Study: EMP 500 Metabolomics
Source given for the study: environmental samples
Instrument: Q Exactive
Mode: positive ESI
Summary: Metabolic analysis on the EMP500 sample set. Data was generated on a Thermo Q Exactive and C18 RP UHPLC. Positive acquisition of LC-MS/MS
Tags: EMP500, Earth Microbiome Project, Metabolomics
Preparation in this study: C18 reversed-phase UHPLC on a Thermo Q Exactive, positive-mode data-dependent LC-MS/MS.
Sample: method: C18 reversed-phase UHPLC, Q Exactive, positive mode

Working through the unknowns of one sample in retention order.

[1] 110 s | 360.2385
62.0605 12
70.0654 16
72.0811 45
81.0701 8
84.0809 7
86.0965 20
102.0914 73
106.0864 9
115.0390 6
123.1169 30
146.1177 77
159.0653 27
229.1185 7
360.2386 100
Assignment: C18H34NO6+; most likely C18H33NO6 as [M+H]+. No structure assigned. This scan alone may not settle the call. (p = 0.90).
Fragment ions: 360.2386: precursor | 159.0653: C7H11O4+ | 146.1177: C7H16NO2+ | 123.1169: C9H15+ | 115.0390: C5H7O3+ | 106.0864: C4H12NO2+ | 102.0914: C5H12NO+ | 86.0965: C5H12N+ | 84.0809: C5H10N+ | 81.0701: C6H9+ | 72.0811: C4H10N+ | 70.0654: C4H8N+ | 62.0605: C2H8NO+

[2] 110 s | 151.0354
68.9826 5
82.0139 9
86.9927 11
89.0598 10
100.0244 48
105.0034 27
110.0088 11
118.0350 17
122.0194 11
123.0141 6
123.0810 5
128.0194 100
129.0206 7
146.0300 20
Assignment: Probably not a sample metabolite as such: magnesium adduct ion, MgC5H7N2O2+. (p = 0.79)

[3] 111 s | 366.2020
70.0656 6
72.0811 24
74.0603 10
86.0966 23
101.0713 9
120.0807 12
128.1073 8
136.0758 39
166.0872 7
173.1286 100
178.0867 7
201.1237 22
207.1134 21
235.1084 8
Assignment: [M+H]+ of C18H27N3O5; a weak lead is Thr-Val-Phe, CC(C)C(NC(=O)C(N)C(C)O)C(=O)NC(Cc1ccccc1)C(=O)O or something close to it. Class: Polypeptides. (p = 0.59).
Candidates for C18H27N3O5 [M+H]+, with the chance of each: Thr-Val-Phe, CC(C)C(NC(=O)C(N)C(C)O)C(=O)NC(Cc1ccccc1)C(=O)O 59% | Val-Thr-Phe, CC(C)C(N)C(=O)NC(C(=O)NC(Cc1ccccc1)C(=O)O)C(C)O 3% | not listed 38%
Fragment ions: 235.1084: C12H15N2O3+ | 207.1134: C11H15N2O2+ | 201.1237: C9H17N2O3+ | 178.0867: C10H12NO2+ | 173.1286: C8H17N2O2+ | 166.0872: C9H12NO2+ | 136.0758: C8H10NO+ | 128.1073: C7H14NO+ | 120.0807: C8H10N+ | 101.0713: C4H9N2O+ | 86.0966: C5H12N+ | 74.0603: C3H8NO+ | 72.0811: C4H10N+ | 70.0656: C4H8N+

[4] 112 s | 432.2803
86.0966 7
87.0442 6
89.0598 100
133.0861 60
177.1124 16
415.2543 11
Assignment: Likely Nonaethylene glycol, OCCOCCOCCOCCOCCOCCOCCOCCOCCO (C18H38O10, [M+NH4]+). Class: Organooxygen compounds. (p = 0.88).
Candidates for C18H38O10 [M+NH4]+, with the chance of each: Nonaethylene glycol, OCCOCCOCCOCCOCCOCCOCCOCCOCCO 88% | not listed 12%
Fragment ions: 415.2543: C18H39O10+ loss of NH3 | 177.1124: C8H17O4+ | 133.0861: C6H13O3+ | 89.0598: C4H9O2+ | 87.0442: C4H7O2+

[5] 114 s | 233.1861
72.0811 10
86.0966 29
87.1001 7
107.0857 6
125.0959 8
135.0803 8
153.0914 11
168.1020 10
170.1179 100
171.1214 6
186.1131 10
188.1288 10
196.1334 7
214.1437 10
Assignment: Tentative composition C11H25N2O3+. (p = 0.80).
Fragment ions: 188.1288: C9H18NO3+ loss of C2H7N | 170.1179: C9H16NO2+ loss of C2H9NO | 125.0959: C8H13O+ | 107.0857: C8H11+ | 86.0966: C5H12N+ | 72.0811: C4H10N+

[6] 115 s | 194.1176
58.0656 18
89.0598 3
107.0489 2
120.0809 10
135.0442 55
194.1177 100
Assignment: C11H16NO2+; most likely C11H16NO2 as [M]+. No structure assigned. (p = 0.86).
Candidates for C11H16NO2 [M]+, with the chance of each: (4-carboxyphenyl)methyl-trimethylazanium, C[N+](C)(C)Cc1ccc(C(=O)O)cc1 57% | (3-carboxyphenyl)methyl-trimethylazanium, C[N+](C)(C)Cc1cccc(C(=O)O)c1 6% | not listed 37%
Fragment ions: 194.1177: precursor | 135.0442: C8H7O2+ loss of C3H9N | 120.0809: C8H10N+ loss of C3H6O2 | 107.0489: C7H7O+ loss of C4H9NO | 58.0656: C3H8N+

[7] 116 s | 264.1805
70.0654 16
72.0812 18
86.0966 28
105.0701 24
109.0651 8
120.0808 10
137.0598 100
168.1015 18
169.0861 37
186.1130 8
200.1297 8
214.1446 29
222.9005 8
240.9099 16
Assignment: C12H26NO5+; most likely C12H25NO5 as [M+H]+. No structure assigned. Class: Carboxylic acids and derivatives. This scan alone may not settle the call. (p = 0.79).
Candidates for C12H25NO5 [M+H]+, with the chance of each: CCCCCC(NCC(O)C(O)CO)C(=O)OC (in silico) 13% | not listed 87%
Fragment ions: 214.1446: C11H20NO3+ loss of CH6O2 | 186.1130: C9H16NO3+ loss of C3H10O2 | 169.0861: C9H13O3+ loss of C3H13NO2 | 168.1015: C9H14NO2+ loss of C3H12O3 | 137.0598: C8H9O2+ | 120.0808: C8H10N+ | 109.0651: C7H9O+ | 105.0701: C8H9+ | 86.0966: C5H12N+ | 72.0812: C4H10N+ | 70.0654: C4H8N+

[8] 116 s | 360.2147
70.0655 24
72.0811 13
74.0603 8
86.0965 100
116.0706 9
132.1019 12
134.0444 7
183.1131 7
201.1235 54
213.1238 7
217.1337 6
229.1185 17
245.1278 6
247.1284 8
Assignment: [M+H]+ of C16H29N3O6; a weak lead is Leu-Asp-Ile, CCC(C)C(NC(=O)C(CC(=O)O)NC(=O)C(N)CC(C)C)C(=O)O or something close to it. (p = 0.51).
Candidates for C16H29N3O6 [M+H]+, with the chance of each: Ile-Asp-Ile, CCC(C)C(N)C(=O)NC(CC(=O)O)C(=O)NC(C(=O)O)C(C)CC 13% | Leu-Asp-Ile, CCC(C)C(NC(=O)C(CC(=O)O)NC(=O)C(N)CC(C)C)C(=O)O 8% | Ile-Asp-Leu, CCC(C)C(N)C(=O)NC(CC(=O)O)C(=O)NC(CC(C)C)C(=O)O 6% | Leu-Asp-Leu, CC(C)CC(N)C(=O)NC(CC(=O)O)C(=O)NC(CC(C)C)C(=O)O 6% | not listed 67%
Fragment ions: 247.1284: C10H19N2O5+ | 245.1278: C14H17N2O2+ | 229.1185: C10H17N2O4+ | 217.1337: C13H17N2O+ | 213.1238: C10H17N2O3+ | 201.1235: C9H17N2O3+ | 183.1131: C9H15N2O2+ | 134.0444: C4H8NO4+ | 132.1019: C6H14NO2+ | 116.0706: C5H10NO2+ | 86.0965: C5H12N+ | 74.0603: C3H8NO+ | 72.0811: C4H10N+ | 70.0655: C4H8N+

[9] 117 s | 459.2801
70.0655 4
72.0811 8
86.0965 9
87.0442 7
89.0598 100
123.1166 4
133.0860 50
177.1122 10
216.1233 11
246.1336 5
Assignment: [M+H]+ of C20H42O11; best candidate, uncertain: decaethylene glycol, OCCOCCOCCOCCOCCOCCOCCOCCOCCOCCO. Class: Organooxygen compounds. (p = 0.64).
Candidates for C20H42O11 [M+H]+, with the chance of each: decaethylene glycol, OCCOCCOCCOCCOCCOCCOCCOCCOCCOCCO 64% | not listed 36%
Fragment ions: 177.1122: C8H17O4+ | 133.0860: C6H13O3+ | 123.1166: C9H15+ | 89.0598: C4H9O2+ | 87.0442: C4H7O2+

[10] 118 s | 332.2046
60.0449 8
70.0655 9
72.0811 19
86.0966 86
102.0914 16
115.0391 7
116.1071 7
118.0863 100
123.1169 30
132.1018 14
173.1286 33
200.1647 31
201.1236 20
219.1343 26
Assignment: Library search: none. Formula: undetermined. Small ions: 123.1169 C9H15+, 118.0863 C5H12NO2+, 115.0391 C5H7O3+, 86.0966 C5H12N+, 72.0811 C4H10N+, 70.0655 C4H8N+, 60.0449 C2H6NO+. Possible markers: 86.0966 (leucine or isoleucine immonium).

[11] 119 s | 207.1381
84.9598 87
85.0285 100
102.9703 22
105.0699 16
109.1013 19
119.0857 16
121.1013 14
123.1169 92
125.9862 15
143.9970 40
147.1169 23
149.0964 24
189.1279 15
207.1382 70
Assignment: C13H19O2+; most likely C13H18O2 as [M+H]+. No structure assigned. (p = 0.87).
Fragment ions: 207.1382: precursor | 189.1279: C13H17O+ loss of H2O | 149.0964: C10H13O+ loss of C3H6O | 147.1169: C11H15+ loss of C2H4O2 | 123.1169: C9H15+ loss of C4H4O2 | 121.1013: C9H13+ loss of C4H6O2 | 119.0857: C9H11+ loss of C4H8O2 | 109.1013: C8H13+ loss of C5H6O2 | 105.0699: C8H9+ | 85.0285: C4H5O2+

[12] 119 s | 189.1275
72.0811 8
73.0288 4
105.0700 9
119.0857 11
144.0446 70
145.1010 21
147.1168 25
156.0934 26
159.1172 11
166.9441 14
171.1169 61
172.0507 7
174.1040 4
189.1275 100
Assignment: Composition C13H17O+; not identified further. (p = 1.00).
Fragment ions: 189.1275: precursor | 171.1169: C13H15+ loss of H2O | 159.1172: C12H15+ loss of CH2O | 156.0934: C12H12+• | 147.1168: C11H15+ loss of C2H2O | 145.1010: C11H13+ loss of C2H4O | 119.0857: C9H11+ loss of C4H6O | 105.0700: C8H9+ loss of C5H8O

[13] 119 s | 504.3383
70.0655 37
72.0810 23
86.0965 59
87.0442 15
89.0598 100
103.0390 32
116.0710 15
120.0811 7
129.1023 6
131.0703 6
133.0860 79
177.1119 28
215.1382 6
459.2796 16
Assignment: Tentative composition C22H50NO11+. (p = 0.70).
Fragment ions: 459.2796: C20H43O11+ loss of C2H7N | 177.1119: C8H17O4+ | 133.0860: C6H13O3+ | 131.0703: C6H11O3+ | 103.0390: C4H7O3+ | 89.0598: C4H9O2+ | 87.0442: C4H7O2+

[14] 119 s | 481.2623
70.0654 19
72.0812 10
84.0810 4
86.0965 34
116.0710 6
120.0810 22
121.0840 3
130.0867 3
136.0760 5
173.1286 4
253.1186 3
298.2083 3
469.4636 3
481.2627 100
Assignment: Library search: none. Formula: undetermined. Small ions: 130.0867 C6H12NO2+, 120.0810 C8H10N+, 116.0710 C5H10NO2+, 86.0965 C5H12N+, 84.0810 C5H10N+, 72.0812 C4H10N+, 70.0654 C4H8N+. Possible markers: 120.0810 (phenylalanine immonium), 86.0965 (leucine or isoleucine immonium), 70.0654 (proline immonium).

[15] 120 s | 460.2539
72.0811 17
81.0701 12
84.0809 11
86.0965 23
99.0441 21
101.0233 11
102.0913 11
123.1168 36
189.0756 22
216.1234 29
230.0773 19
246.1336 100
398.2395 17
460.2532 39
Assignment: C22H38NO9+; most likely C22H37NO9 as [M+H]+. No structure assigned. (p = 0.82).
Candidates for C22H37NO9 [M+H]+, with the chance of each: COC(=O)CCC(=O)OC1CC(C)(C)N(CCOC(=O)CCC(=O)OCCO)C(C)(C)C1 (in silico) 20% | not listed 80%
Fragment ions: 460.2532: precursor | 246.1336: C11H20NO5+ | 230.0773: C10H14O6+• | 216.1234: C10H18NO4+ | 189.0756: C8H13O5+ | 123.1168: C9H15+ | 102.0913: C5H12NO+ | 101.0233: C4H5O3+ | 99.0441: C5H7O2+ | 86.0965: C5H12N+ | 84.0809: C5H10N+ | 81.0701: C6H9+ | 72.0811: C4H10N+
